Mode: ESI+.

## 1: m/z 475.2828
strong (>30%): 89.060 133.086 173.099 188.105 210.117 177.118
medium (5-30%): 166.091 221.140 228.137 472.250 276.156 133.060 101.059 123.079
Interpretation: Low-mass fragments fit 133.086 C6H13O3+, 89.060 C4H9O2+. Elutes at 3.5 min.

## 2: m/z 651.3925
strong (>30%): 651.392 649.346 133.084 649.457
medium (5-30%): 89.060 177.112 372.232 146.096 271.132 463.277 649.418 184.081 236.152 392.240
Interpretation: Tentative composition C30H60NaO13+. This ion alone may not settle the call. Some main peaks are unassigned, so the spectrum may be mixed. Elutes at 5.3 min.

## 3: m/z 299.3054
strong (>30%): 240.231 [C15H30NO+ (C3H9N lost)]
medium (5-30%): 299.307 [C18H39N2O+ (precursor)] 183.099 167.106 247.065 225.128 209.117 139.123 [C8H15N2+] 193.111 203.109 283.174 107.083 147.080 200.088
Interpretation: Tentative composition C18H39N2O+. Elutes at 4.6 min.

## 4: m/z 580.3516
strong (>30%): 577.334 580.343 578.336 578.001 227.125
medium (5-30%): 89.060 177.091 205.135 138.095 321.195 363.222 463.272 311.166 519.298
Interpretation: Unassigned. Elutes at 4.6 min.

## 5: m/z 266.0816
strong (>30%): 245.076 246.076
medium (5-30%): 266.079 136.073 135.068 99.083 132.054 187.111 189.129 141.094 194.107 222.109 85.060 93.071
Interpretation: Mass differences fit HF to 246.076. Elutes at 4.0 min.

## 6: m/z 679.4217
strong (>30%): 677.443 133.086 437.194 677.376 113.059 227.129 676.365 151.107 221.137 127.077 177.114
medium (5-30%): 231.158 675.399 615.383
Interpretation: Low-mass fragments fit 151.107 C5H15N2O3+, 133.086 C6H13O3+. Elutes at 5.1 min.

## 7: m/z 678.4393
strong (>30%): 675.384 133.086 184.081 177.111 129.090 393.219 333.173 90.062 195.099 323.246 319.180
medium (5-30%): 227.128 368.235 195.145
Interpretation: Low-mass fragments fit 133.086 C6H13O3+. Elutes at 5.1 min.

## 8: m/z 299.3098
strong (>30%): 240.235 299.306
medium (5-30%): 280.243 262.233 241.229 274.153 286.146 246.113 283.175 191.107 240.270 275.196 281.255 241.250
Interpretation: Mass differences fit C3H9N to 240.235. Elutes at 4.7 min.
